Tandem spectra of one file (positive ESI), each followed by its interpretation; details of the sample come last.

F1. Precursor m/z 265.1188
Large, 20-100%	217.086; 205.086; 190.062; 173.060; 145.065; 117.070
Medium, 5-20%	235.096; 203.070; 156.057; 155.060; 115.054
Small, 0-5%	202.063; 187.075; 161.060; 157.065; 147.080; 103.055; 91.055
Likely formula C13H16N2O4 ([M+H]+, ion C13H17N2O4+). Estimated probability 0.76. Retention 205 s.
Fragment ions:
- m/z 103.055 C8H7+ (loss of C5H10N2O4)
- m/z 115.054 C9H7+ (loss of C4H10N2O4)
- m/z 117.070 C9H9+ (loss of C4H8N2O4)
- m/z 145.065 C10H9O+ (loss of C3H8N2O3)
- m/z 147.080 C10H11O+ (loss of C3H6N2O3)
- m/z 155.060 C10H7N2+ (loss of C3H10O4)
- m/z 156.057 C11H8O+•
- m/z 161.060 C10H9O2+ (loss of C3H8N2O2)
- m/z 173.060 C11H9O2+ (loss of C2H8N2O2)
- m/z 190.062 C11H10O3+•
- m/z 203.070 C12H11O3+ (loss of CH6N2O)
- m/z 205.086 C12H13O3+ (loss of CH4N2O)

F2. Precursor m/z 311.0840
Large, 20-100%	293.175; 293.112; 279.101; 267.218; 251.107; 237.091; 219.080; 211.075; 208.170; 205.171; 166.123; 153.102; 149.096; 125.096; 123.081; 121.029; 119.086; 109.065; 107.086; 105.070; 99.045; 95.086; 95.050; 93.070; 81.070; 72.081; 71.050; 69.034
Fragments with one fitting formula: 119.086 C9H11+, 107.086 C8H11+, 105.070 C8H9+, 95.086 C7H11+, 93.070 C7H9+, 81.070 C6H9+, 72.081 C4H10N+, 71.050 C4H7O+, 69.034 C4H5O+. Retention 205 s.

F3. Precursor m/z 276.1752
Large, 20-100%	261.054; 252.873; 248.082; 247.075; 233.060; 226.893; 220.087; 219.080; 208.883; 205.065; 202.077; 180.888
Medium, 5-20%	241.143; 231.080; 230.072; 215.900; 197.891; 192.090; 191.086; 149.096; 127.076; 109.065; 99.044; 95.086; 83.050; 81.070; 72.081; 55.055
Fragments with one fitting formula: 95.086 C7H11+, 83.050 C5H7O+, 81.070 C6H9+, 72.081 C4H10N+, 55.055 C4H7+. Retention 205 s.

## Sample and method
Source given for the study: chemicals
Mass spectrometer: Q Exactive Plus
Study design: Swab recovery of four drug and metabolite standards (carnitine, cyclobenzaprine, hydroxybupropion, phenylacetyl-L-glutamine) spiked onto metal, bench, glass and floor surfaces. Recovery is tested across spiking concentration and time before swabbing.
Time: 10080 min
Material: hydroxybupropion
Dose: 0.01 uM
Setting: Metal surface
Dataset: Swabbing Project Massive Documents data
Tags: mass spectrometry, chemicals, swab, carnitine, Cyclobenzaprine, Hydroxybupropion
